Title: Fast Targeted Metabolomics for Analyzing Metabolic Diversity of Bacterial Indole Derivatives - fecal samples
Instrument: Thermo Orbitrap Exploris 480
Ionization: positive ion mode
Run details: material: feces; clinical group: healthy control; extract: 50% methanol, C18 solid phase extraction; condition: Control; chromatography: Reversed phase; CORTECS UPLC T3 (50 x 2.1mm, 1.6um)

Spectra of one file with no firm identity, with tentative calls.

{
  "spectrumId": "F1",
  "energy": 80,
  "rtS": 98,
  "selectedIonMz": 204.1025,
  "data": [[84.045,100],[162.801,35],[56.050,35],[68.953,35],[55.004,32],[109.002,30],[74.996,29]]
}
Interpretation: Tentative composition C12H14NO2+.

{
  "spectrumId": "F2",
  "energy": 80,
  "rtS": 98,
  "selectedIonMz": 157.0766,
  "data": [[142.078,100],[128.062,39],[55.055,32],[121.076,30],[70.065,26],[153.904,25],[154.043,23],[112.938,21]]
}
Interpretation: Tentative composition C10H9N2+. A better scan would help confirm this. Some main peaks are unassigned, so the spectrum may be mixed.

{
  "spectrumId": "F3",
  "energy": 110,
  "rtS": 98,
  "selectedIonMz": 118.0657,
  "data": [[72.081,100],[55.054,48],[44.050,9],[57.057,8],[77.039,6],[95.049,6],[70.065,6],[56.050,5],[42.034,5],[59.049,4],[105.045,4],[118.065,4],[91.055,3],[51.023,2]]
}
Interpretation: Tentative composition C8H8N+. The call may need more than this one scan. Some main peaks are unassigned, so the spectrum may be mixed.

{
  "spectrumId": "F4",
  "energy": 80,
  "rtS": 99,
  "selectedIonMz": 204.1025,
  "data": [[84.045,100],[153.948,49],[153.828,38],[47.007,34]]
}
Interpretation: Composition C12H14NO2+; not identified further. Some main peaks are unassigned, so the spectrum may be mixed.

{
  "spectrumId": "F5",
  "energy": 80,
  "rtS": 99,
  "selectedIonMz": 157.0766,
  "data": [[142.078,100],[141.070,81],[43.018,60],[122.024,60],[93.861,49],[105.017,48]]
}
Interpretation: Tentative composition C10H9N2+. A better scan would help confirm this. Some main peaks are unassigned, so the spectrum may be mixed.

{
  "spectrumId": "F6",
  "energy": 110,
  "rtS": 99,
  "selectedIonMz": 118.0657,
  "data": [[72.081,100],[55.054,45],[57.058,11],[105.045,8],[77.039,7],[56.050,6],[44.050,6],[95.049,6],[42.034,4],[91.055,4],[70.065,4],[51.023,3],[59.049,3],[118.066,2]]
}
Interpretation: Tentative composition C8H8N+. The call may need more than this one scan. Some main peaks are unassigned, so the spectrum may be mixed.

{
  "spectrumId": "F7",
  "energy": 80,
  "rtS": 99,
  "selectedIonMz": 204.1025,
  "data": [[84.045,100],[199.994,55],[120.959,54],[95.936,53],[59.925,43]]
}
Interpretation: Composition C12H14NO2+; not identified further. Some main peaks are unassigned, so the spectrum may be mixed.

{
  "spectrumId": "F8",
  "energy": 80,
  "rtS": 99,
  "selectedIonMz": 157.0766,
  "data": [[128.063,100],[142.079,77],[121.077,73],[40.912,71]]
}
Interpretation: Ion C10H9N2+, likely [M+H]+ of C10H8N2; structure open.

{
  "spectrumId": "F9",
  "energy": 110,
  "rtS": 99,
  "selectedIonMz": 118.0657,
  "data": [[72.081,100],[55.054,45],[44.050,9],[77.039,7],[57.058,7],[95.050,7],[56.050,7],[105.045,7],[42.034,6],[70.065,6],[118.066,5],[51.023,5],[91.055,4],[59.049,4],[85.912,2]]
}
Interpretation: Tentative composition C8H8N+. The call may need more than this one scan. Some main peaks are unassigned, so the spectrum may be mixed.

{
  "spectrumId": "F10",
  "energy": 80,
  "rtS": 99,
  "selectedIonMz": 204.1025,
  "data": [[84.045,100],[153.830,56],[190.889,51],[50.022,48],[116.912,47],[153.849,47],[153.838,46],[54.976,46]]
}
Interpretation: Tentative composition C12H14NO2+. Some main peaks are unassigned, so the spectrum may be mixed.

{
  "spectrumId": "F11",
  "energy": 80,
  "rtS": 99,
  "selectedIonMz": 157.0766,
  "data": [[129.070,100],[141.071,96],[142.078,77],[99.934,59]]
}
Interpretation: Tentative composition C10H9N2+. A better scan would help confirm this. Some main peaks are unassigned, so the spectrum may be mixed.

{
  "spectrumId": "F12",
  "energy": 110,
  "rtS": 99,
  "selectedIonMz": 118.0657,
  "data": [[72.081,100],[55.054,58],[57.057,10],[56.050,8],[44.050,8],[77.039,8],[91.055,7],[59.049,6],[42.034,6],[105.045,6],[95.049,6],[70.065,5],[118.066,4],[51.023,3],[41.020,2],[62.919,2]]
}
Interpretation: Tentative composition C8H8N+. The call may need more than this one scan. Some main peaks are unassigned, so the spectrum may be mixed.

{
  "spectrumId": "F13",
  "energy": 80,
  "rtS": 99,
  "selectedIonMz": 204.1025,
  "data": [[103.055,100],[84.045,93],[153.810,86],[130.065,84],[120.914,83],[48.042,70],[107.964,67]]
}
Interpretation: Ion C12H14NO2+, likely [M+H]+ of C12H13NO2; structure open. Some main peaks are unassigned, so the spectrum may be mixed.

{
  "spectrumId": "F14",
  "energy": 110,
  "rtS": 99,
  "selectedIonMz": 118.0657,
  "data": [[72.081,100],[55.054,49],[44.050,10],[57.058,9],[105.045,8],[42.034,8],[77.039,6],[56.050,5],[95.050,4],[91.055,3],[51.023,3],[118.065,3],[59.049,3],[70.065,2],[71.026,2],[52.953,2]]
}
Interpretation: Tentative composition C8H8N+. The call may need more than this one scan. Some main peaks are unassigned, so the spectrum may be mixed.

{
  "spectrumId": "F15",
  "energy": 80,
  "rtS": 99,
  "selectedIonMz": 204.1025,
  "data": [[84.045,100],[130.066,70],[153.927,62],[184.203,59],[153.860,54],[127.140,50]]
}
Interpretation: Ion C12H14NO2+, likely [M+H]+ of C12H13NO2; structure open. Some main peaks are unassigned, so the spectrum may be mixed.

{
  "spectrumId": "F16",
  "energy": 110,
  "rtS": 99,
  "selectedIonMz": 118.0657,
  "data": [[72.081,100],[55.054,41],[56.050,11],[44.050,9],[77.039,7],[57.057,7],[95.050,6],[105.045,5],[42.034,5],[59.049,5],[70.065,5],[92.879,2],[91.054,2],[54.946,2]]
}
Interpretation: Tentative composition C8H8N+. The call may need more than this one scan. Some main peaks are unassigned, so the spectrum may be mixed.

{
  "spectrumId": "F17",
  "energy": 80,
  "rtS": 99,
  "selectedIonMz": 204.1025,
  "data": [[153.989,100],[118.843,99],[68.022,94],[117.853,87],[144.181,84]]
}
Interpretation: Tentative composition C12H14NO2+. A better scan would help confirm this. Some main peaks are unassigned, so the spectrum may be mixed.

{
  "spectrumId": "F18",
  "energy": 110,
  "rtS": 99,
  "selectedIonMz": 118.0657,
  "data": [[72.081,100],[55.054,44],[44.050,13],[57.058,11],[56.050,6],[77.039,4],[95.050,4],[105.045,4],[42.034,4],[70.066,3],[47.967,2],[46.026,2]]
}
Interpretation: No confident match or formula.

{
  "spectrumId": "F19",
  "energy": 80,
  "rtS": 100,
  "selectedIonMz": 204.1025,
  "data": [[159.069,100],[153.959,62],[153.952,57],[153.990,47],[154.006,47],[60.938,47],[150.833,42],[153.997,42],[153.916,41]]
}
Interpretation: Tentative composition C12H14NO2+. Some main peaks are unassigned, so the spectrum may be mixed.

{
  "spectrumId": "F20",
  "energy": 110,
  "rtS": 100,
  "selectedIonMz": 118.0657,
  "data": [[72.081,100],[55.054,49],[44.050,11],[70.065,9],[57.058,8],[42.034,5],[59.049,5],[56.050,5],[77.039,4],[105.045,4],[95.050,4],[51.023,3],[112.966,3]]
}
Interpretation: No confident match or formula.

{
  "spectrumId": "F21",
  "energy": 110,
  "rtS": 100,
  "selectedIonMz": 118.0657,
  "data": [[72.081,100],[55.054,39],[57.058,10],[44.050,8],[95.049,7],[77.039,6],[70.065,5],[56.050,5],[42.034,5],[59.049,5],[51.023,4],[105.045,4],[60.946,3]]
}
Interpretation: By mass alone: 77.039 C6H5+.

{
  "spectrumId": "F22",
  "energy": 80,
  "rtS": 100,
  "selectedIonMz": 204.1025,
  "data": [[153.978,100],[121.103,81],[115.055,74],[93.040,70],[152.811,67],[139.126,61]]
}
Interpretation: Composition C12H14NO2+; not identified further. A better scan would help confirm this. Some main peaks are unassigned, so the spectrum may be mixed.
